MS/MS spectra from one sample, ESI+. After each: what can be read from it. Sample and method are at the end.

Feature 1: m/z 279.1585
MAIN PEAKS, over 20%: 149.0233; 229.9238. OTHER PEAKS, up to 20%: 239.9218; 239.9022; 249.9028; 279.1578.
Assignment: Ion C16H23O4+, likely [M+H]+ of C16H22O4; structure open. Class: Benzene and substituted derivatives. Confidence 0.92. Retention 12.9 min.
Structure candidates for C16H22O4 [M+H]+, most likely first: Dibutyl phthalate, CCCCOC(=O)c1ccccc1C(=O)OCCCC: 0.30; Diisobutyl phthalate, CC(C)COC(=O)c1ccccc1C(=O)OCC(C)C: 0.08; MEHP, CCCCC(CC)COC(=O)c1ccccc1C(=O)O: 0.05; Octyl hydrogen phthalate, CCCCCCCCOC(=O)c1ccccc1C(=O)O: 0.05; not listed: 0.52

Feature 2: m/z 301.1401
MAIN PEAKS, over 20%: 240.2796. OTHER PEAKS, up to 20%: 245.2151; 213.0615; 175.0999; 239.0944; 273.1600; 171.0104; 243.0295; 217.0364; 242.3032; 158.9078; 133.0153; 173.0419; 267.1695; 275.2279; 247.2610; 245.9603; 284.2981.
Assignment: The ion is C16H22NaO4+. Another ion of the same compound would help confirm this. Much of the strong signal is not assigned to this ion. Retention 12.9 min.

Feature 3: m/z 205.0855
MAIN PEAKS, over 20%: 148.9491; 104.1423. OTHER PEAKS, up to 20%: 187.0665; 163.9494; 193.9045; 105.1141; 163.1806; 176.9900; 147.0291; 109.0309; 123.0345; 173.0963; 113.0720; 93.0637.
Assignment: Tentative composition C12H13O3+. This scan alone may not settle the call. Much of the strong signal is not assigned to this ion. Retention 12.9 min.

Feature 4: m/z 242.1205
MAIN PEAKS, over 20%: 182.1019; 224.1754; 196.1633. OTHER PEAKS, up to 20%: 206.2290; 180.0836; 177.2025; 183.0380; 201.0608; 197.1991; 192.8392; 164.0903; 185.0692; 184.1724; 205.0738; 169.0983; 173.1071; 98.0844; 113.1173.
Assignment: Tentative composition C12H20NO2S+. This scan alone may not settle the call. Much of the strong signal is not assigned to this ion. Retention 13.0 min.

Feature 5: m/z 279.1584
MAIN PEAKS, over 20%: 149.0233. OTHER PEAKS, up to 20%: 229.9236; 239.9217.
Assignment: Ion C16H23O4+, likely [M+H]+ of C16H22O4; structure open. Class: Benzene and substituted derivatives. Confidence 0.92. Retention 13.1 min.
Structure candidates for C16H22O4 [M+H]+, most likely first: Dibutyl phthalate, CCCCOC(=O)c1ccccc1C(=O)OCCCC: 0.30; Diisobutyl phthalate, CC(C)COC(=O)c1ccccc1C(=O)OCC(C)C: 0.08; MEHP, CCCCC(CC)COC(=O)c1ccccc1C(=O)O: 0.05; Octyl hydrogen phthalate, CCCCCCCCOC(=O)c1ccccc1C(=O)O: 0.05; not listed: 0.52

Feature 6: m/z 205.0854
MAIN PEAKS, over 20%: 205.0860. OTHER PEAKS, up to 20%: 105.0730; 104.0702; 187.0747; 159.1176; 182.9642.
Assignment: Precursor loses H2O to 187.0747. Tentative composition C12H13O3+. Retention 13.1 min.

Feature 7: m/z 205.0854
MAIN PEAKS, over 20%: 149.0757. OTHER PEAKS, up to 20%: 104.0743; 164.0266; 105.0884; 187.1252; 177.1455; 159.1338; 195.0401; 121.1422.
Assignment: Tentative composition C12H13O3+. This scan alone may not settle the call. Much of the strong signal is not assigned to this ion. Retention 13.1 min.

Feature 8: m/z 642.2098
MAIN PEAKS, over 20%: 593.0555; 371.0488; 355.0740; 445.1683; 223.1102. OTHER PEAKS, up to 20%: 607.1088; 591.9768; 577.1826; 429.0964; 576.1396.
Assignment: Reads as siloxane background ion. This scan alone may not settle the call. Confidence 0.93. Retention 13.1 min.

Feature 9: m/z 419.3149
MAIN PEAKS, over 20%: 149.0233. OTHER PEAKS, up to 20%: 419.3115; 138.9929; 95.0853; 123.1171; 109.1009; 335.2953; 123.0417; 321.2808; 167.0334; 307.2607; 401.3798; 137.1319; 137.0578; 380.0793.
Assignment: Ion C26H43O4+, likely [M+H]+ of C26H42O4; structure open. Class: Benzene and substituted derivatives. Confidence 0.76. Retention 13.2 min.
Structure candidates for C26H42O4 [M+H]+, most likely first: Diisononyl phthalate, CC(C)CCCCCCOC(=O)c1ccccc1C(=O)OCCCCCCC(C)C: 0.11; Octyl decyl phthalate, CCCCCCCCCCOC(=O)c1ccccc1C(=O)OCCCCCCCC: 0.07; Dinonyl phthalate, CCCCCCCCCOC(=O)c1ccccc1C(=O)OCCCCCCCCC: 0.06; bis(2-ethylheptyl) benzene-1,2-dicarboxylate, CCCCCC(CC)COC(=O)c1ccccc1C(=O)OCC(CC)CCCCC: 0.04; 1-O-heptyl 2-O-(9-methyldecyl) benzene-1,2-dicarboxylate, CCCCCCCOC(=O)c1ccccc1C(=O)OCCCCCCCCC(C)C: 0.04; not listed: 0.68

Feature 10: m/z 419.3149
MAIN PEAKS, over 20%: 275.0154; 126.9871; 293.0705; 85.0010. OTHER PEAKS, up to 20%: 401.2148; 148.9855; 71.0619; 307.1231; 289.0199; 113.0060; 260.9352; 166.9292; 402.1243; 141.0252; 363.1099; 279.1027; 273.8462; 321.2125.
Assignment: Tentative composition C26H43O4+. Much of the strong signal is not assigned to this ion. Retention 13.2 min.

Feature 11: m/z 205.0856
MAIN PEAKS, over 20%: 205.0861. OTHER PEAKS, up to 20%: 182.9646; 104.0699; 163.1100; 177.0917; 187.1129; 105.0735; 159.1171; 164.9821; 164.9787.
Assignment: Precursor loses CO to 177.0917. Tentative composition C12H13O3+. This scan alone may not settle the call. Retention 13.2 min.

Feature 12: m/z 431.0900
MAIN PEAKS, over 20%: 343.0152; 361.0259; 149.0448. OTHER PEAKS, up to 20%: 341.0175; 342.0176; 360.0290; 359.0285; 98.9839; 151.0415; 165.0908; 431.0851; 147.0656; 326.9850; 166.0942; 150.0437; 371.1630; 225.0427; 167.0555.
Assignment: Reads as inorganic or metal-containing ion. This scan alone may not settle the call. Confidence 0.78. Retention 13.3 min.

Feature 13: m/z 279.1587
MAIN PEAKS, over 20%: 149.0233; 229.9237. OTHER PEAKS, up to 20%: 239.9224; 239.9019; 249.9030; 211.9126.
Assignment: Ion C16H23O4+, likely [M+H]+ of C16H22O4; structure open. Class: Benzene and substituted derivatives. Confidence 0.92. Retention 13.4 min.
Structure candidates for C16H22O4 [M+H]+, most likely first: Dibutyl phthalate, CCCCOC(=O)c1ccccc1C(=O)OCCCC: 0.30; Diisobutyl phthalate, CC(C)COC(=O)c1ccccc1C(=O)OCC(C)C: 0.08; MEHP, CCCCC(CC)COC(=O)c1ccccc1C(=O)O: 0.05; Octyl hydrogen phthalate, CCCCCCCCOC(=O)c1ccccc1C(=O)O: 0.05; not listed: 0.52

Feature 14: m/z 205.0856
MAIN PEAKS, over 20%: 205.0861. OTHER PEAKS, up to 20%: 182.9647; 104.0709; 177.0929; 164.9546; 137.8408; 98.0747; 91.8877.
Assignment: The ion is C12H13O3+. This scan alone may not settle the call. Retention 13.4 min.

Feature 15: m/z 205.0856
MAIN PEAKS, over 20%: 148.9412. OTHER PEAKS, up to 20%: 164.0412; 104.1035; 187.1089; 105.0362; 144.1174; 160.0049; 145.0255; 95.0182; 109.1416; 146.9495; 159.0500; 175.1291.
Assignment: The ion is C12H13O3+. This scan alone may not settle the call. Much of the strong signal is not assigned to this ion. Retention 13.4 min.

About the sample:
Source: Homo sapiens
Mass spectrometer: LTQ Velos ETD
Method: LC-MS/MS lipidomics positive mode
Clinical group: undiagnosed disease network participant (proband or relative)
Material: blood plasma
Study: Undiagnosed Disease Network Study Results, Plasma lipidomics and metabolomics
